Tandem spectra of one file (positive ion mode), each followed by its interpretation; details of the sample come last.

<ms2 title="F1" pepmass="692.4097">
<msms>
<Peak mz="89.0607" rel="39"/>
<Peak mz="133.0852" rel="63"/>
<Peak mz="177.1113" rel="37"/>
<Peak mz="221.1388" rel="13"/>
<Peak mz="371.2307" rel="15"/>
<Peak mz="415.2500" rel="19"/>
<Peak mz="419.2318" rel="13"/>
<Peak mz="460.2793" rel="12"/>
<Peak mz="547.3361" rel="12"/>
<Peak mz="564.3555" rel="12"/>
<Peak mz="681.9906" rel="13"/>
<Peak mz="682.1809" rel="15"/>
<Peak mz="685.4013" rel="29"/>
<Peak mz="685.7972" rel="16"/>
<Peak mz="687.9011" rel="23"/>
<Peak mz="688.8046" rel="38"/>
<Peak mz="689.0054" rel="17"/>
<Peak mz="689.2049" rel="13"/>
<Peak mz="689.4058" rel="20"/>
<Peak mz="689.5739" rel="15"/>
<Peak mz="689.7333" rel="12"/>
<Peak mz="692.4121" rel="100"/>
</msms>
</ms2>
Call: By mass alone: 89.0607 C4H9O2+. Often a marker: 89.0607 (polyethylene glycol unit); isomers are possible. Elutes at 17 s.

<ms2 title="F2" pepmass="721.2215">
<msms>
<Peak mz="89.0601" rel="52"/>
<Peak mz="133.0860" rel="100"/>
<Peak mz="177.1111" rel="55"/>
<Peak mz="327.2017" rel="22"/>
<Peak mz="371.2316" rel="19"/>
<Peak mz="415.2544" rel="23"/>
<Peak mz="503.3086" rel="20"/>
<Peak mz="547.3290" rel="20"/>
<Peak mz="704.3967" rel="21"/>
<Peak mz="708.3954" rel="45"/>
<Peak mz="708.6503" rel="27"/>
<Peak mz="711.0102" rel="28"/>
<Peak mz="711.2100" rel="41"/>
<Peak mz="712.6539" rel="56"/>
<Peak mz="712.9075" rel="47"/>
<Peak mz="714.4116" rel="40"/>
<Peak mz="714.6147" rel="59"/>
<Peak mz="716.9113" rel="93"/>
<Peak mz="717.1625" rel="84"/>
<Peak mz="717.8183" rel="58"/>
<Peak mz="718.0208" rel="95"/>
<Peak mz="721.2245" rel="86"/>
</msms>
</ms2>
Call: By mass alone: 89.0601 C4H9O2+. Often a marker: 89.0601 (polyethylene glycol unit); isomers are possible. Elutes at 17 s.

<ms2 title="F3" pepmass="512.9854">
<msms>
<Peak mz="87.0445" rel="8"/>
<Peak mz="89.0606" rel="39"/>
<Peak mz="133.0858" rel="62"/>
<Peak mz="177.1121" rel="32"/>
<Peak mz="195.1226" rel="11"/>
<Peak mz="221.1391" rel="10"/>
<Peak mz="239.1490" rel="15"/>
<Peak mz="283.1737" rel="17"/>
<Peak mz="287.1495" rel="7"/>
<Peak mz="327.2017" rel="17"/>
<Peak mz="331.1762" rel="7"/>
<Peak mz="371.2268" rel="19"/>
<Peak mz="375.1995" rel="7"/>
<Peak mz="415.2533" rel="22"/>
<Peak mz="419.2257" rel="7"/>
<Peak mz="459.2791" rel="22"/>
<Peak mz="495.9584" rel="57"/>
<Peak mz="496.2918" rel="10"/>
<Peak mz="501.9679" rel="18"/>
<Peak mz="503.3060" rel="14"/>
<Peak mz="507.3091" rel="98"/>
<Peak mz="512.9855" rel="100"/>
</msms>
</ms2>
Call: Precursor loses NH3 to 495.9584. By mass alone: 89.0606 C4H9O2+, 87.0445 C4H7O2+. Often a marker: 89.0606 (polyethylene glycol unit); isomers are possible. Elutes at 19 s.

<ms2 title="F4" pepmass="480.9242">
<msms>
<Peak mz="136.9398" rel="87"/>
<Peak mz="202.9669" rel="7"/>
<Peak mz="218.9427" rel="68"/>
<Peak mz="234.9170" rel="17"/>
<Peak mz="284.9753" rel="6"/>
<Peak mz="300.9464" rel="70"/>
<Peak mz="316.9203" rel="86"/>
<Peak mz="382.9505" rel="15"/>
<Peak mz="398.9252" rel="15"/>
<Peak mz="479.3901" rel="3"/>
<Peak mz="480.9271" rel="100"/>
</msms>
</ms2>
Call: Reads as inorganic or metal-containing ion. Confidence 0.80. Elutes at 25 s.

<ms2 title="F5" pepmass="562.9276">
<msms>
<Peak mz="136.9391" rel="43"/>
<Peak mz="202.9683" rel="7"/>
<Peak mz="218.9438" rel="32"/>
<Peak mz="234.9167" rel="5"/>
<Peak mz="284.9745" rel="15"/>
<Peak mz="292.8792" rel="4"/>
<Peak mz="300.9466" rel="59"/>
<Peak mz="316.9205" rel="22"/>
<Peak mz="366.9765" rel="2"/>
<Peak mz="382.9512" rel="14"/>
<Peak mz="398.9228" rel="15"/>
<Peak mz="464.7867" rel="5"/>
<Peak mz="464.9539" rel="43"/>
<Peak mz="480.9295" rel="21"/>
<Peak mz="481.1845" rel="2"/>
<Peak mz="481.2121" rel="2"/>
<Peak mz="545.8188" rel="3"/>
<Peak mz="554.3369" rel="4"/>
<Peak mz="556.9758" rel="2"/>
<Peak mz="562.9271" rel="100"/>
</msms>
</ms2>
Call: Reads as inorganic or metal-containing ion. Confidence 0.80. Elutes at 25 s.

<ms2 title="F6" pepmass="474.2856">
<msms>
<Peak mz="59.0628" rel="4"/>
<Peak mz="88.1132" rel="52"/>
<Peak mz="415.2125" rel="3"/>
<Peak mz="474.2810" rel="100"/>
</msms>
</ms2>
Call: By mass alone: 88.1132 C5H14N+. Candidate ion formulas, none certain: C27H40NO6+ 0.40. Elutes at 28 s.

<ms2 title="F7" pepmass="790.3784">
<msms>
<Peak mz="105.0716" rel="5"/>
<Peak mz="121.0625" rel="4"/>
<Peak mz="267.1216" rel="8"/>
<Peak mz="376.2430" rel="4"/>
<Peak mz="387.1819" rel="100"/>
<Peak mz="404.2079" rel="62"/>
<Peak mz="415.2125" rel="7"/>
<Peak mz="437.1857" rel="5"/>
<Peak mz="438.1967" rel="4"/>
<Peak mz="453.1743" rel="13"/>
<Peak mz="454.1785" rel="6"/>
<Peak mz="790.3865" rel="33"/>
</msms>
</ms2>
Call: Tentative composition C44H56NO12+. This ion alone may not settle the call. Confidence 0.58. Elutes at 33 s.
Fragment ions: 267.1216: C14H19O5+; 387.1819: C22H27O6+; 404.2079: C22H30NO6+; 415.2125: C24H31O6+; 453.1743: C22H29O10+; 790.3865: precursor

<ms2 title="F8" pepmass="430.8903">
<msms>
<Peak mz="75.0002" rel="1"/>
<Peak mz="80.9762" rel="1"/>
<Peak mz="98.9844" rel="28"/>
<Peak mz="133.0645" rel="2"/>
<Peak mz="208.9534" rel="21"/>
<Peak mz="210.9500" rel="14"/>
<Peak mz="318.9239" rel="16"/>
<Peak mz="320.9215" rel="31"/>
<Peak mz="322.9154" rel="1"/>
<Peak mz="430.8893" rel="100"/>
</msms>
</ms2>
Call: Reads as inorganic or metal-containing ion. Confidence 0.80. Elutes at 48 s.

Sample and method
Source: Rattus norvegicus
Study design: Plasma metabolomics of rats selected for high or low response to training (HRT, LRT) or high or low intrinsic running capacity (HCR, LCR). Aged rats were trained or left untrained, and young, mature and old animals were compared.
Material: plasma
Time: 126 week of age
Sex: Male
Treatment: untrained control
Method: RP LC-QTOF
Strain: low capacity runner (LCR)
Study: Metabolomics Workbench ST000759 - GNPS - Age and exercise effect on metabolomics in rats
